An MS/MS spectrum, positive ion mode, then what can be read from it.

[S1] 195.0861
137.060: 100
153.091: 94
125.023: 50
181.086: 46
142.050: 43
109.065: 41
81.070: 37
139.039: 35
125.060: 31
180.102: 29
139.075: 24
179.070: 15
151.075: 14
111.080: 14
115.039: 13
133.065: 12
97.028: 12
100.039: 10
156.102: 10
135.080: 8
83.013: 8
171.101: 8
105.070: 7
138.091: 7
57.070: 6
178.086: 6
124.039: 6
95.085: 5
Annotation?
Ion formula probably C7H15O6+. This scan alone may not settle the call. Some main peaks are unassigned, so the spectrum may be mixed. RT 0.4 min.

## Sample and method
Organism or sample type: Alternaria
Mass spectrometer: Q Exactive
Material: fungal culture extract
Method: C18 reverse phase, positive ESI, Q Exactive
Time: 3 weeks
Extract: ethyl acetate
Study: Chemical and Genetic Fungal Diversity
Tags: LCMS, ALTERNARIA
MassIVE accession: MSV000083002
